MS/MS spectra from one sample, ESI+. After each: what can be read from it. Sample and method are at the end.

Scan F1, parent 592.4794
86.0594 186 C4H8NO+
101.0965 203 C6H13O+
115.1110 515 C7H15O+
117.0907 999 C6H13O2+
171.1414 433
173.1545 471
175.1316 770 C9H19O3+
199.1689 724 C12H23O2+
227.2007 612 C14H27O2+
233.1756 279 C12H25O4+
255.2309 316 C16H31O2+
256.2383 130
310.3093 344 C20H40NO+
327.3361 180
349.2565 134 C18H37O6+
590.0466 223
590.3934 182
592.4787 318 precursor
Call: Ion formula probably C32H66NO8+. A better scan would help confirm this. (p = 0.75). It comes off at 8.8 min.

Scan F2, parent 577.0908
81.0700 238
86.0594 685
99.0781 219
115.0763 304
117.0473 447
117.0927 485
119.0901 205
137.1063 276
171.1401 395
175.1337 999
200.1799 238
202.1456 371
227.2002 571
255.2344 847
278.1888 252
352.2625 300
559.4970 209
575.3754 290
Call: Small ions: 137.1063 C8H13N2+, 86.0594 C4H8NO+, 81.0700 C6H9+. It comes off at 8.8 min.

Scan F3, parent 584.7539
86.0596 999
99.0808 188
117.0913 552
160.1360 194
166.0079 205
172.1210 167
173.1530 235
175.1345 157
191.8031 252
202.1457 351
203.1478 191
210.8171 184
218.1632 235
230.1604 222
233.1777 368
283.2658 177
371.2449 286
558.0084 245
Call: Small ions: 117.0913 C6H13O2+, 99.0808 C6H11O+, 86.0596 C4H8NO+. It comes off at 8.8 min.

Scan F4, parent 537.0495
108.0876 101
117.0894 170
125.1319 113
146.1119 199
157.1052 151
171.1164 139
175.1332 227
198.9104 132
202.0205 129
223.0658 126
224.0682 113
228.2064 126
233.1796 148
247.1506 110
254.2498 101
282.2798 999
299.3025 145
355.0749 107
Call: Small ions: 171.1164 C13H15+, 125.1319 C9H17+. It comes off at 8.8 min.

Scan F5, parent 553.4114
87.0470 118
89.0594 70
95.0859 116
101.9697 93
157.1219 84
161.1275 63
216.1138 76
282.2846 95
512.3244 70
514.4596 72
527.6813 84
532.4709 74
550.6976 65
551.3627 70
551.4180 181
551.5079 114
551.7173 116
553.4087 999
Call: Small ions: 95.0859 C7H11+, 89.0594 C4H9O2+. It comes off at 8.8 min.

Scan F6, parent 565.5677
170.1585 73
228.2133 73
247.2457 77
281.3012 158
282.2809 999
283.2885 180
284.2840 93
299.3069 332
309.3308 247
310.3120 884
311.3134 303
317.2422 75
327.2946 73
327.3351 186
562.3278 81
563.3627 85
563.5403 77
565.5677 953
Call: Ion formula probably C36H73N2O2+. It comes off at 8.9 min.

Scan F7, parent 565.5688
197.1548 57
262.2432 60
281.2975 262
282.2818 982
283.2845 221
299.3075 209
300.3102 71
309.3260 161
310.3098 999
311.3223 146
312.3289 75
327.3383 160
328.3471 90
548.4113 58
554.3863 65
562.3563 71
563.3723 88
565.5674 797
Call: Ion formula probably C36H73N2O2+. A better scan would help confirm this. It comes off at 8.9 min.

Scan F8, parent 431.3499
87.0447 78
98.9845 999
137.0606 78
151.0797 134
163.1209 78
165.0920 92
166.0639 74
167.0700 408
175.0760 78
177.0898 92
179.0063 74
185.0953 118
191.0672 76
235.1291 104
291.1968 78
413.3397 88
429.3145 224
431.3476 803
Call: Small ions: 87.0447 C4H7O2+. It comes off at 8.9 min.

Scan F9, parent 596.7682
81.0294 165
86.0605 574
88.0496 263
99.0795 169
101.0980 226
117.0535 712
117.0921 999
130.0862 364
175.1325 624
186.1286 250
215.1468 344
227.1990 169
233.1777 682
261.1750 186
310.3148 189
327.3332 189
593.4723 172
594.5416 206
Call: Small ions: 130.0862 C6H12NO2+, 117.0535 C5H9O3+, 86.0605 C4H8NO+. It comes off at 8.9 min.

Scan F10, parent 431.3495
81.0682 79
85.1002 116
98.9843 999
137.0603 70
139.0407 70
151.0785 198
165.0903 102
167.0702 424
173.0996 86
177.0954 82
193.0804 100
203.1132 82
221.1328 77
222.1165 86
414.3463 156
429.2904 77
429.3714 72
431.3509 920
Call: Ion formula probably C28H47O3+. A better scan would help confirm this. It comes off at 9.0 min.

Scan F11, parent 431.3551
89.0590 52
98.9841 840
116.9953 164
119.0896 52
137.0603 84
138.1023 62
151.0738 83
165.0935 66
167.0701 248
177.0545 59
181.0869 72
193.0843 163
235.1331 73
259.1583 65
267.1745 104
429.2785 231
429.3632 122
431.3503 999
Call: Small ions: 137.0603 C8H9O2+, 89.0590 C4H9O2+. It comes off at 9.0 min.

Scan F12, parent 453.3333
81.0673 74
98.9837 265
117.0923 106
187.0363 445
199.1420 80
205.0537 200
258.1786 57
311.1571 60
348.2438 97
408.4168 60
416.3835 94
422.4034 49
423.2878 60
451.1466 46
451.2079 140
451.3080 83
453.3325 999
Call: Ion formula probably C30H45O3+. A better scan would help confirm this. It comes off at 9.0 min.

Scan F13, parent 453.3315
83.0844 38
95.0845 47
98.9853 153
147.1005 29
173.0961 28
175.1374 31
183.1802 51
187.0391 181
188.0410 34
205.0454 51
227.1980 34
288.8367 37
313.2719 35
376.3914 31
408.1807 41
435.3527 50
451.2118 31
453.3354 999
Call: Ion formula probably C28H46NaO3+. Another ion of the same compound would help confirm this. It comes off at 9.0 min.

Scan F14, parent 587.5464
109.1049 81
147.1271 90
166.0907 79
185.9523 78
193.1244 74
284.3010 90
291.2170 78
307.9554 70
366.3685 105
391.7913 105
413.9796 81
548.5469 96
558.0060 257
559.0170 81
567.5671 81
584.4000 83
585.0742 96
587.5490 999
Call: Ion formula probably C36H72N2NaO2+. Another ion of the same compound would help confirm this. It comes off at 9.0 min.

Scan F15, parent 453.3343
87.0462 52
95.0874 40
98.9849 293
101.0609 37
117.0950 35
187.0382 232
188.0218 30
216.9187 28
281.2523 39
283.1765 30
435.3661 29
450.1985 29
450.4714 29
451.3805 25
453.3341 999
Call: Ion formula probably C30H45O3+. A better scan would help confirm this. It comes off at 9.0 min.

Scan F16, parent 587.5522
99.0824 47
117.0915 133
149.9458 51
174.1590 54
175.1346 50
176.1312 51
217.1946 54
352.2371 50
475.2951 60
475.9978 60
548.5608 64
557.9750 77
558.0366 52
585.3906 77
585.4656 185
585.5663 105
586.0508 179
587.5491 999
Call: Ion formula probably C36H72N2NaO2+. Another ion of the same compound would help confirm this. It comes off at 9.0 min.

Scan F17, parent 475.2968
98.9843 999 H4O4P+
116.9912 117
250.2534 49
251.0476 400
252.0513 130
267.1709 230 C12H28O4P+
285.1729 51
307.1119 297
363.1733 376 C20H28O4P+ loss of C8H16
364.1808 51
419.2326 272 C24H36O4P+ loss of C4H8
420.2371 210
435.3560 255
436.3629 62
472.3266 96
473.2699 66
473.3027 103
475.2942 55 precursor
Call: Ion formula probably C28H44O4P+. A better scan would help confirm this. (p = 0.76). It comes off at 9.0 min.

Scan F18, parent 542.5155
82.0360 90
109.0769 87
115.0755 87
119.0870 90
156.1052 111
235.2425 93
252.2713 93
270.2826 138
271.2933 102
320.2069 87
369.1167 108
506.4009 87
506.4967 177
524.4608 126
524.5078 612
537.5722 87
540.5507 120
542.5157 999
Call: Ion formula probably C33H68NO4+. It comes off at 9.1 min.

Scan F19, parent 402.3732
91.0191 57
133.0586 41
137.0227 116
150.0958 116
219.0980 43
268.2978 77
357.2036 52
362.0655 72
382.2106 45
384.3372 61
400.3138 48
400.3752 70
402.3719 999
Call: Ion formula probably C27H48NO+. A better scan would help confirm this. It comes off at 9.1 min.

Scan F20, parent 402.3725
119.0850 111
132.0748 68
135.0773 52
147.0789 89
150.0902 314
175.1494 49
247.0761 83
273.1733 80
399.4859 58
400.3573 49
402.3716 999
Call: Ion formula probably C27H48NO+. It comes off at 9.1 min.

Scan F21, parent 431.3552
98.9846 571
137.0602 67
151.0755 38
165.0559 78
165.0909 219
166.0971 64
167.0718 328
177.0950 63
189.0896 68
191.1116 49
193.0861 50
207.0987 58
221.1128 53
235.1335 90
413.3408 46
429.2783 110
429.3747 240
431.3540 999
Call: Small ions: 137.0602 C8H9O2+. It comes off at 9.1 min.

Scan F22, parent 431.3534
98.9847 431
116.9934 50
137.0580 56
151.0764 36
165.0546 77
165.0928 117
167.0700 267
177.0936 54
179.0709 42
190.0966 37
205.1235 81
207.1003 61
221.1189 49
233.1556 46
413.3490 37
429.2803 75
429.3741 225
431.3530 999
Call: Ion formula probably C28H47O3+. A better scan would help confirm this. It comes off at 9.1 min.

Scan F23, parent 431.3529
98.9841 111
137.0603 33 C8H9O2+
151.0760 89 C9H11O2+
165.0550 47 C9H9O3+
165.0927 34
167.0708 354 C9H11O3+
168.0760 33
177.0910 19 C11H13O2+
179.0701 22 C10H11O3+
189.0919 24
193.0871 50
203.1080 47
207.1030 54
221.1200 25
235.1322 32 C14H19O3+ loss of C14H28
413.3436 26
429.2850 21
431.3524 999 precursor
Call: Ion formula probably C28H47O3+. A better scan would help confirm this. (p = 0.88). It comes off at 9.2 min.

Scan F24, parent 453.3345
87.0446 19
98.9850 36
102.0555 15
187.0376 733 C11H7O3+
188.0414 77
205.0467 36
453.3352 999 precursor
Call: Ion formula C30H45O3+; adduct and structure open. A better scan would help confirm this. (p = 0.90). It comes off at 9.2 min.

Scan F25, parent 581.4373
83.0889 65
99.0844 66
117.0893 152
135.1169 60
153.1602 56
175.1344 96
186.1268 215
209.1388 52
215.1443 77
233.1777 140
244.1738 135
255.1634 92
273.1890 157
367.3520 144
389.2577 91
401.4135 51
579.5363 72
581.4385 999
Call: Ion formula probably C32H62NaO7+. Another ion of the same compound would help confirm this. It comes off at 9.2 min.

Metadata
Species: Homo sapiens
Acquired on: maXis impact HD
Study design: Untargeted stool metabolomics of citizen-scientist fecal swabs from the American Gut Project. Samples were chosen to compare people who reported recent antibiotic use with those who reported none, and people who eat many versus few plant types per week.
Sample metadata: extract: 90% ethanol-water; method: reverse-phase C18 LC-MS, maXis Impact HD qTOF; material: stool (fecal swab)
Dataset: American Gut Phase 1 - Metabolomics
